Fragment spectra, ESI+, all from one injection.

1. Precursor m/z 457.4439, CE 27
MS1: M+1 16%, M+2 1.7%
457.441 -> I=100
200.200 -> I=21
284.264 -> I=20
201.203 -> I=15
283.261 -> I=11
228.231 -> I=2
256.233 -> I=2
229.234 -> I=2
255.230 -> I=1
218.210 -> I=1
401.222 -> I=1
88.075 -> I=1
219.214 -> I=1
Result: Tentative composition C28H58NO3+. What was isolated is the M+1 isotope of that ion. Retention 434 s.

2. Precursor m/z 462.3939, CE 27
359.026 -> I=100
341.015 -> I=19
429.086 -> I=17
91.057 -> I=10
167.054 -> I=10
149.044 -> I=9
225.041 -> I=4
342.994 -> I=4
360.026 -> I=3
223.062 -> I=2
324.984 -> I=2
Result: Likely siloxane background ion. The spectrum may be mixed. Retention 435 s.

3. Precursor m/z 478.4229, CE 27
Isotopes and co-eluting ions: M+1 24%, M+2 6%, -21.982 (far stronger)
478.420 -> I=100 (precursor)
200.199 -> I=59 (C12H26NO+)
228.231 -> I=5 (C14H30NO+)
337.272 -> I=4
Result: Tentative composition C28H57NNaO3+. Another ion of the same compound would help confirm this. Retention 435 s.

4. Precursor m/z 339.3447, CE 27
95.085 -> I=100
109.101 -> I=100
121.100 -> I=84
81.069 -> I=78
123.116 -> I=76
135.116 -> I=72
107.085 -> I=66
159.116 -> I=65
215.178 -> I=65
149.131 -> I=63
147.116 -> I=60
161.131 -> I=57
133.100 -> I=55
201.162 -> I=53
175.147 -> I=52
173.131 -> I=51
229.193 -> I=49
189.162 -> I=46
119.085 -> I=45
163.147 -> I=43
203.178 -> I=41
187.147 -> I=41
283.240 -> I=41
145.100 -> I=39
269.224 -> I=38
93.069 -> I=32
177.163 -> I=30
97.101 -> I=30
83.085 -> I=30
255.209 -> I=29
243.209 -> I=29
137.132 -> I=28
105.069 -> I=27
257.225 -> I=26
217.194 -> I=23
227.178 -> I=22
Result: Composition C22H44NO+; not identified further. Likely class: Fatty Acyls. What was isolated is the M+1 isotope of that ion. The spectrum may be mixed. Retention 435 s.

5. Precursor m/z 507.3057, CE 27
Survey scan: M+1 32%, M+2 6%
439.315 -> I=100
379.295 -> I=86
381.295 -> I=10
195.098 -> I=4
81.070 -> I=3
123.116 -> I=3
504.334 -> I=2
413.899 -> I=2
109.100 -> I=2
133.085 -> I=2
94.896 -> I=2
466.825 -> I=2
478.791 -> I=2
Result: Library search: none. Ranked ion formulas (unconfirmed): C23H49NaO8P+, score 0.63; C27H43N2O7+, score 0.26. Top candidate: [M+Na]+ of C23H49O8P. If C23H49NaO8P+: assigned ions: 439.315 C22H48O6P+, 381.295 C21H42NaO4+, 379.295 C20H44O4P+. Retention 435 s.

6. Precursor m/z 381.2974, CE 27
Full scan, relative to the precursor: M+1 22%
381.295 -> I=100 (precursor)
109.100 -> I=1 (C8H13+)
95.085 -> I=1 (C7H11+)
Result: Probably MG 18:0, C21H42O4, as [M+Na]+. Another ion of the same compound would help confirm this. Retention 439 s.

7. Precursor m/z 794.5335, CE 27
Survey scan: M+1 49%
184.072 -> I=100 (C5H15NO4P+)
794.527 -> I=4 (precursor)
86.096 -> I=2
Result: Probably PC 36:6;O, C44H76NO9P, as [M+H]+. Retention 439 s.

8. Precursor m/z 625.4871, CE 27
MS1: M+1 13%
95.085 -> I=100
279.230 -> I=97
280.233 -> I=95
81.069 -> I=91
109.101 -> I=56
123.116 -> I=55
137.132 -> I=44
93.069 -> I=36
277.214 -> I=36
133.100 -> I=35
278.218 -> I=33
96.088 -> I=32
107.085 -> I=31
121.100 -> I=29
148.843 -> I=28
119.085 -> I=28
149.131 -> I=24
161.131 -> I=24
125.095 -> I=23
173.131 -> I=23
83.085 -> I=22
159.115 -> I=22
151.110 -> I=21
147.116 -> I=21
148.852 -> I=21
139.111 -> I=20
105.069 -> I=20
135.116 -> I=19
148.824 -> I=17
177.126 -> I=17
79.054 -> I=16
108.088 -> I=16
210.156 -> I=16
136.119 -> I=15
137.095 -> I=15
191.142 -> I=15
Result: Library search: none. Formula: undetermined. Low-mass fragments fit 173.131 C13H17+, 161.131 C12H17+, 159.115 C12H15+, 151.110 C10H15O+, 149.131 C11H17+, 147.116 C11H15+, 139.111 C9H15O+, 137.132 C10H17+, 137.095 C9H13O+, 135.116 C10H15+, 133.100 C10H13+, 125.095 C8H13O+, 123.116 C9H15+, 121.100 C9H13+, 119.085 C9H11+, 109.101 C8H13+, 107.085 C8H11+, 105.069 C8H9+, 95.085 C7H11+, 93.069 C7H9+, 83.085 C6H11+, 81.069 C6H9+, 79.054 C6H7+. Retention 439 s.

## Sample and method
Organism or sample type: Helicoverpa armigera
MS platform: Thermo Fusion Tribrid Orbitrap
Study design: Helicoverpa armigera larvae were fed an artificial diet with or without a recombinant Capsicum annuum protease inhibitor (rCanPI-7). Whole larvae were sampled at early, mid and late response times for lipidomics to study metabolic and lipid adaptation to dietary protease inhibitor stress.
Method: positive mode
Time: early response (0.5-6 h)
Material: whole larvae
Medium: artificial diet
Treatment: artificial diet (control)
Study: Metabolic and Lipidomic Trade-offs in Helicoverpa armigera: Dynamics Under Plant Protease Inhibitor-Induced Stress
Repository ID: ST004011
